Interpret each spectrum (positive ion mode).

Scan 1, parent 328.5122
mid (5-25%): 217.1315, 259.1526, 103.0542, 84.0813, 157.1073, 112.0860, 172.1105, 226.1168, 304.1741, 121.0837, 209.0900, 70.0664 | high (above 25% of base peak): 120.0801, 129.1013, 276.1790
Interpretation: Small ions: 103.0542 C8H7+, 84.0813 C5H10N+. tR 210 s.

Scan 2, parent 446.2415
mid (5-25%): 133.0591, 129.1008, 299.1363 [C12H19N4O5+], 86.0968 [C5H12N+], 137.0764, 237.1218 [C10H15N5O2+•], 268.1607, 240.1292, 130.0490, 146.0906, 169.1310, 285.1443, 300.1364 [C16H18N3O3+], 147.0758, 239.1472, 84.0820 [C5H10N+], 267.1294, 197.1278, 257.1191 [C16H17O3+], 292.1248, 110.0708 [C5H8N3+] | high (above 25% of base peak): 136.0745 [C6H8N4+•]
Interpretation: Likely formula C22H31N5O5 ([M+H]+, ion C22H32N5O5+). This scan alone may not settle the call. (p = 0.82). tR 220 s.

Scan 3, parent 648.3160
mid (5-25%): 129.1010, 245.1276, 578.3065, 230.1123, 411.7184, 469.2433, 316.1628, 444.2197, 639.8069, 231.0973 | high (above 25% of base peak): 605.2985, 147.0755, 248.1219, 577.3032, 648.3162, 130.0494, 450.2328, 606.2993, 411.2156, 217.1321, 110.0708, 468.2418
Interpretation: Small ions: 110.0708 C5H8N3+. Often a marker: 110.0708 (histidine immonium); isomers are possible. tR 205 s.

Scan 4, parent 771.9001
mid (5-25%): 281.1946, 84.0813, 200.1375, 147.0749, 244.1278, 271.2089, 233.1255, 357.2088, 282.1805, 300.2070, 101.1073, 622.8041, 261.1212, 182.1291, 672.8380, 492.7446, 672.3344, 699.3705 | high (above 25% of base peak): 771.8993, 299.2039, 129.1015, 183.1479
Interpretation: Small ions: 101.1073 C5H13N2+, 84.0813 C5H10N+. Often a marker: 84.0813 (lysine or pipecolate immonium); isomers are possible. tR 207 s.

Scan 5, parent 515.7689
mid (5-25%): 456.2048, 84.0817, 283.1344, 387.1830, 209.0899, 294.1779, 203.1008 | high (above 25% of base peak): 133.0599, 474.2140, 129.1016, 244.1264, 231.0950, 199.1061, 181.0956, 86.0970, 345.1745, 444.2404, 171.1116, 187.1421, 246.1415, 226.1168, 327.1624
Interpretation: Small ions: 86.0970 C5H12N+, 84.0817 C5H10N+. Often a marker: 86.0970 (leucine or isoleucine immonium), 84.0817 (lysine or pipecolate immonium); isomers are possible. tR 209 s.

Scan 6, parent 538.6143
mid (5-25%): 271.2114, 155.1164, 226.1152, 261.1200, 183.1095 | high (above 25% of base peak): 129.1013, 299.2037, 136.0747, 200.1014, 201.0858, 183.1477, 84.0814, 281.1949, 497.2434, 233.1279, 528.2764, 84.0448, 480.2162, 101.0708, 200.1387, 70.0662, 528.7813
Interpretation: Small ions: 101.0708 C4H9N2O+, 84.0814 C5H10N+, 84.0448 C4H6NO+, 70.0662 C4H8N+. Often a marker: 84.0814 (lysine or pipecolate immonium), 84.0448 (glutamate or glutamine fragment), 70.0662 (proline immonium); isomers are possible. tR 213 s.

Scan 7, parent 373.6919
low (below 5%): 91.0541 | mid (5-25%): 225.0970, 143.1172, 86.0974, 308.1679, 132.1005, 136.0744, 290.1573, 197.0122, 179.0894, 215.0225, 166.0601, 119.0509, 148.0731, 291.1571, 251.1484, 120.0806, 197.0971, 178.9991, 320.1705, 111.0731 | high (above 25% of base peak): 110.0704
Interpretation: Small ions: 120.0806 C8H10N+, 86.0974 C5H12N+. Often a marker: 86.0974 (leucine or isoleucine immonium); isomers are possible. tR 211 s.

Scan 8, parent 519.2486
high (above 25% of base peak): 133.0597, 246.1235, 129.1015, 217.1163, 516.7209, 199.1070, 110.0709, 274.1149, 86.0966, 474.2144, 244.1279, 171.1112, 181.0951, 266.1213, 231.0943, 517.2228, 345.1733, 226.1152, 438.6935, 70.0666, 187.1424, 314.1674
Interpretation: Small ions: 110.0709 C5H8N3+, 86.0966 C5H12N+. Often a marker: 110.0709 (histidine immonium), 86.0966 (leucine or isoleucine immonium); isomers are possible. tR 210 s.

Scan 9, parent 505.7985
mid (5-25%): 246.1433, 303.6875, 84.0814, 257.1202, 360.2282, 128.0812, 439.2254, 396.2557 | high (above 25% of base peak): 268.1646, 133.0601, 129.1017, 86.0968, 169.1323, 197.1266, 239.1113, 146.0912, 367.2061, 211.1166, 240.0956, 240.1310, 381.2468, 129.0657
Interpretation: Small ions: 129.0657 C5H9N2O2+, 86.0968 C5H12N+, 84.0814 C5H10N+. Often a marker: 86.0968 (leucine or isoleucine immonium), 84.0814 (lysine or pipecolate immonium); isomers are possible. tR 205 s.

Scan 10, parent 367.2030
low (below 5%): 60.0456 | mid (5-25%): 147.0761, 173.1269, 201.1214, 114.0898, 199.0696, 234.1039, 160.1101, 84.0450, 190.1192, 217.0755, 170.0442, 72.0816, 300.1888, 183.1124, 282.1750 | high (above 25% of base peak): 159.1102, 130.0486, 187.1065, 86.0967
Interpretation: Small ions: 147.0761 C5H11N2O3+, 86.0967 C5H12N+, 84.0450 C4H6NO+, 72.0816 C4H10N+. Often a marker: 86.0967 (leucine or isoleucine immonium); isomers are possible. tR 221 s.

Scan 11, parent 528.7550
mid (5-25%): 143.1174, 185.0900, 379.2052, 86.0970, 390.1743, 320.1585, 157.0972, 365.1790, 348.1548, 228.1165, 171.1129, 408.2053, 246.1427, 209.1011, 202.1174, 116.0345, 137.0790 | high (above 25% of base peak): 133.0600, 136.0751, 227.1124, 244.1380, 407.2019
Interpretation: Small ions: 116.0345 C4H6NO3+, 86.0970 C5H12N+. Often a marker: 86.0970 (leucine or isoleucine immonium); isomers are possible. tR 203 s.

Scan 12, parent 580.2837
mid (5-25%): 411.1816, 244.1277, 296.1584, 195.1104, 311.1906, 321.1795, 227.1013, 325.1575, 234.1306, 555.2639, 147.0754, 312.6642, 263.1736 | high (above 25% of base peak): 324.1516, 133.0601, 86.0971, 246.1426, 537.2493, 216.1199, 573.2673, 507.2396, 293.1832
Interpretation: Small ions: 86.0971 C5H12N+. Often a marker: 86.0971 (leucine or isoleucine immonium); isomers are possible. tR 213 s.

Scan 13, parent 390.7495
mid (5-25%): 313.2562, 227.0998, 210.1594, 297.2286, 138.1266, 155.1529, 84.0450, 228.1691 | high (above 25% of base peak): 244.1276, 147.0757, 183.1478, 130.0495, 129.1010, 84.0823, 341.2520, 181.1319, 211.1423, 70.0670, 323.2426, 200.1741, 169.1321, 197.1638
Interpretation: Small ions: 130.0495 C5H8NO3+, 84.0450 C4H6NO+. tR 203 s.

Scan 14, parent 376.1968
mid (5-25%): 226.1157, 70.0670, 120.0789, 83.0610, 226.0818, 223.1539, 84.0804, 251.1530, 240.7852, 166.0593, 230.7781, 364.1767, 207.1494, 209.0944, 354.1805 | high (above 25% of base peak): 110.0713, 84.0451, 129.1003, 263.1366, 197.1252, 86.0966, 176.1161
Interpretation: Small ions: 110.0713 C5H8N3+, 86.0966 C5H12N+, 84.0804 C5H10N+, 84.0451 C4H6NO+, 83.0610 C4H7N2+. Often a marker: 110.0713 (histidine immonium), 86.0966 (leucine or isoleucine immonium), 84.0451 (glutamate or glutamine fragment); isomers are possible. tR 218 s.

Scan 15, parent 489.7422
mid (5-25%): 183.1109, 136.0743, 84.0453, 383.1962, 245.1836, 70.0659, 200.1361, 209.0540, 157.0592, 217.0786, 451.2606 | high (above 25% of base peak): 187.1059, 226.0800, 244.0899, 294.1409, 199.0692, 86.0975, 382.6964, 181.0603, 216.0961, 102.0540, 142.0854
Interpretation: Small ions: 86.0975 C5H12N+, 84.0453 C4H6NO+, 70.0659 C4H8N+. Often a marker: 86.0975 (leucine or isoleucine immonium), 84.0453 (glutamate or glutamine fragment), 70.0659 (proline immonium); isomers are possible. tR 214 s.

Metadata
Source given for the study: food metagenome
Instrument: maXis
Preparation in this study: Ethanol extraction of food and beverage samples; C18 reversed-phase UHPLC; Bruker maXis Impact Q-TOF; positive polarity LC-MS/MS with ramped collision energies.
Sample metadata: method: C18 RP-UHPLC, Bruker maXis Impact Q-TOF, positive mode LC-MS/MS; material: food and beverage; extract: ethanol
Data set: Global Foodomics dataset 3500
